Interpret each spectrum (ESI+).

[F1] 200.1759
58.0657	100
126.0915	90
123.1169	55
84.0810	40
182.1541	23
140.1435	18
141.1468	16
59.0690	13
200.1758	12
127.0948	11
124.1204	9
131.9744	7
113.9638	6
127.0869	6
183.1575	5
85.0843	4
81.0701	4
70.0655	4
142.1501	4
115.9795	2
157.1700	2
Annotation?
Ion C10H22N3O+, likely [M+H]+ of C10H21N3O; structure open. Confidence 0.82. RT = 21 s.
Fragment ions: 200.1758: C10H22N3O+ (precursor); 140.1435: C9H18N+ (CH4N2O lost); 127.0869: C6H11N2O+ (C4H11N lost); 126.0915: C7H12NO+ (C3H10N2 lost); 123.1169: C9H15+ (CH7N3O lost); 84.0810: C5H10N+; 81.0701: C6H9+; 70.0655: C4H8N+; 58.0657: C3H8N+

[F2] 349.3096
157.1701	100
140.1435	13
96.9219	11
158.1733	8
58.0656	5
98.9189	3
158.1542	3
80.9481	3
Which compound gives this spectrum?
Small ions: 157.1701 C9H21N2+, 140.1435 C9H18N+, 58.0656 C3H8N+. RT = 14 s

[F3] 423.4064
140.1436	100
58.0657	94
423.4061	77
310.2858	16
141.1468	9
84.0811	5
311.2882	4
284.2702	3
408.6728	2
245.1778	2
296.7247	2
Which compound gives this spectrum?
Tentative formulas, best first: C25H51N4O+ (69% of fragment height). If right, neutral C25H50N4O, [M+H]+. Under C25H51N4O+: fragment formulas: 310.2858 C18H36N3O+, 140.1436 C9H18N+, 84.0811 C5H10N+, 58.0657 C3H8N+. RT = 21 s

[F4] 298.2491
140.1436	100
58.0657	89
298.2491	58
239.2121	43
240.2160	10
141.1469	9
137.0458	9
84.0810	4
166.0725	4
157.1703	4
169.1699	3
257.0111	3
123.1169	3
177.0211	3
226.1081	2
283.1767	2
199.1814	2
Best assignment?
Tentative formulas, best first: C16H32N3O2+ (63% of fragment height). Under C16H32N3O2+: assigned ions: 239.2121 C14H27N2O+, 140.1436 C9H18N+, 84.0810 C5H10N+, 58.0657 C3H8N+. RT = 31 s

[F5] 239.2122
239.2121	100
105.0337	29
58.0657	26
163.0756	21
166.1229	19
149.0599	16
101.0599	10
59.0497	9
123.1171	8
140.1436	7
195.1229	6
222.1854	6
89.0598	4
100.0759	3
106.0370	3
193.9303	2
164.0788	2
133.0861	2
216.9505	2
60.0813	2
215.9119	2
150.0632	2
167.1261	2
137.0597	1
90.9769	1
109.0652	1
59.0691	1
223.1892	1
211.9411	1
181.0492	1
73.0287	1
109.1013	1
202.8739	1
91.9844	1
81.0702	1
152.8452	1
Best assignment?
Ion formula probably C14H27N2O+. Confidence 0.61. RT = 35 s.
Fragment ions: 239.2121: C14H27N2O+ (precursor); 222.1854: C14H24NO+ (NH3 lost); 166.1229: C10H16NO+ (C4H11N lost); 140.1436: C9H18N+ (C5H9NO lost); 123.1171: C9H15+; 105.0337: C7H5O+; 100.0759: C5H10NO+; 60.0813: C3H10N+; 59.0497: C3H7O+; 58.0657: C3H8N+

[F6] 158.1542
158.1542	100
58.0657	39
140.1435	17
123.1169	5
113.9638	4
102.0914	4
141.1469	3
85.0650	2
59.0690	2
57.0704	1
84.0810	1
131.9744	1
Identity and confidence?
Likely 2,2,6,6-Tetramethyl-4-piperidinol, CC1(C)CC(O)CC(C)(C)N1 (C9H19NO, [M+H]+). Confidence 0.74. RT = 20 s.
Fragment ions: 158.1542: C9H20NO+ (precursor); 140.1435: C9H18N+ (H2O lost); 123.1169: C9H15+ (H2O + NH3 lost); 102.0914: C5H12NO+ (C4H8 lost); 85.0650: C5H9O+ (C4H11N lost); 58.0657: C3H8N+
Structure candidates for C9H19NO [M+H]+, most likely first: 2,2,6,6-Tetramethyl-4-piperidinol, CC1(C)CC(O)CC(C)(C)N1: 0.74; none of these: 0.26

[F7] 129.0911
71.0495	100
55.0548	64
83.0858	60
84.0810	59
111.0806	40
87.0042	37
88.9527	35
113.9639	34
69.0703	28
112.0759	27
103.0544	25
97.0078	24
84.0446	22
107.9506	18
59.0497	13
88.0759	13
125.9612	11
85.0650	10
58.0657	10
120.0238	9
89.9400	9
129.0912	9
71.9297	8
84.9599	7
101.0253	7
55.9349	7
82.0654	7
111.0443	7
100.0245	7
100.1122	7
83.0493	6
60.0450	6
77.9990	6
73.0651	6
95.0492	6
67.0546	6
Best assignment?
Losses from the precursor: H2O to 111.0806, CH2O2 to 83.0858, C2H4O2 to 69.0703. Small ions: 111.0806 C7H11O+, 88.0759 C4H10NO+, 85.0650 C5H9O+, 84.0810 C5H10N+, 84.0446 C4H6NO+, 83.0858 C6H11+, 83.0493 C5H7O+, 82.0654 C5H8N+, 73.0651 C4H9O+, 71.0495 C4H7O+, 69.0703 C5H9+, 67.0546 C5H7+, 59.0497 C3H7O+, 58.0657 C3H8N+, 55.0548 C4H7+. RT = 30 s

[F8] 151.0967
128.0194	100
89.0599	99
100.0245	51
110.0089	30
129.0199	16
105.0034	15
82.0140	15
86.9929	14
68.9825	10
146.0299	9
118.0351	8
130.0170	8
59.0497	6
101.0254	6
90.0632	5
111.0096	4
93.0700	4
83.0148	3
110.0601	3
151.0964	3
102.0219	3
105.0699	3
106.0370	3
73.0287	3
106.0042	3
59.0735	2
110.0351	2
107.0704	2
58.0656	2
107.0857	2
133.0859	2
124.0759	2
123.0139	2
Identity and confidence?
The ion is C6H15O4+. Much of the strong signal is not assigned to this ion. RT = 24 s

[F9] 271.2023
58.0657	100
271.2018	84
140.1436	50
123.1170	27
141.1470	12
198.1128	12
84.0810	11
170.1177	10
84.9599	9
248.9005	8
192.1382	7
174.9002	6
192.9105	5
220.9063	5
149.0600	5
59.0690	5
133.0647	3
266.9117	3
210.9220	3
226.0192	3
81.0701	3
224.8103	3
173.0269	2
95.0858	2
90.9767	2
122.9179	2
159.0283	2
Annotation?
Ion C14H27N2O3+, likely [M+H]+ of C14H26N2O3; structure open. Confidence 0.83. RT = 31 s.
Fragment ions: 271.2018: C14H27N2O3+ (precursor); 198.1128: C10H16NO3+ (C4H11N lost); 192.1382: C12H18NO+ (C2H9NO2 lost); 170.1177: C9H16NO2+; 149.0600: C9H9O2+; 140.1436: C9H18N+; 123.1170: C9H15+; 84.0810: C5H10N+; 58.0657: C3H8N+

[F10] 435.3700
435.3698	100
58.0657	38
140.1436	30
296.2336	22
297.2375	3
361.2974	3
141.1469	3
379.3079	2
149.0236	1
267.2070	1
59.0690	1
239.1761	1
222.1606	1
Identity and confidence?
Tentative formulas, best first: C25H47N4O2+ (71% of fragment height). If right, neutral C25H46N4O2, [M+H]+. Under C25H47N4O2+: assigned ions: 379.3079 C21H39N4O2+, 361.2974 C21H37N4O+, 296.2336 C16H30N3O2+, 140.1436 C9H18N+, 58.0657 C3H8N+. RT = 28 s

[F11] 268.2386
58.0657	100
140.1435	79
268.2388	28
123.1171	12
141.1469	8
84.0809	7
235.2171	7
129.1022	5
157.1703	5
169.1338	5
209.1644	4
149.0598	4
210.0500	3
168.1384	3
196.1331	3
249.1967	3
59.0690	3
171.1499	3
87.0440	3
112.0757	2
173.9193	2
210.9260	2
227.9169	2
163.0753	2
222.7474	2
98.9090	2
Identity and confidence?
Ion formula probably C15H30N3O+. Confidence 0.57. RT = 31 s.
Fragment ions: 268.2388: C15H30N3O+ (precursor); 209.1644: C12H21N2O+ (C3H9N lost); 169.1338: C9H17N2O+ (C6H13N lost); 157.1703: C9H21N2+; 140.1435: C9H18N+; 129.1022: C6H13N2O+; 123.1171: C9H15+; 84.0809: C5H10N+; 58.0657: C3H8N+

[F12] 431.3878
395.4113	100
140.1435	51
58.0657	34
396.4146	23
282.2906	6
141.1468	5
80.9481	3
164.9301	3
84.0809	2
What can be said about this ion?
Losses from the precursor: HCl to 395.4113. Small ions: 140.1435 C9H18N+, 58.0657 C3H8N+. RT = 18 s

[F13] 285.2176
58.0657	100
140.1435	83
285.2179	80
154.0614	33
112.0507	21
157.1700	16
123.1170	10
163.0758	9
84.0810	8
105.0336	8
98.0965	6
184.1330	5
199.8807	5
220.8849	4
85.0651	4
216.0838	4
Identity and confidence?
Small ions: 157.1700 C9H21N2+, 140.1435 C9H18N+, 123.1170 C9H15+, 98.0965 C6H12N+, 84.0810 C5H10N+. RT = 33 s

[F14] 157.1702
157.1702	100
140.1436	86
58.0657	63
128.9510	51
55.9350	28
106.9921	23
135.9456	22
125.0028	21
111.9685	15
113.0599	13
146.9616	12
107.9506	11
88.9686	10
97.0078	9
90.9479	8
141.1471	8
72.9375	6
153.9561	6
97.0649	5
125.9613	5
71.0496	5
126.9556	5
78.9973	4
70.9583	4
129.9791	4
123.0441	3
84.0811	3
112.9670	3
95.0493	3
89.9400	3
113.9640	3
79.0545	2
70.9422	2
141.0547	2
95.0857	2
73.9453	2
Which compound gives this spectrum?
The ion is C9H21N2+. RT = 36 s

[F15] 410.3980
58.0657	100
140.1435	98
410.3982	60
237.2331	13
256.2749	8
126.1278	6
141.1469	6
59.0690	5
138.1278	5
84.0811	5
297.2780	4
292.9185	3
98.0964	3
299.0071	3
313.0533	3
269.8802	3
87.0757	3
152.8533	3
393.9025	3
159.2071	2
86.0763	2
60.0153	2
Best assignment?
Small ions: 140.1435 C9H18N+, 126.1278 C8H16N+, 58.0657 C3H8N+. RT = 22 s

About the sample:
Source: Mus musculus
MS platform: Q Exactive
Method: C18 positive mode DDA Q Exactive
Material: serum
Dataset: Maternal Infant Mouse Antibiotics
Tags: antibiotics, milk
Repository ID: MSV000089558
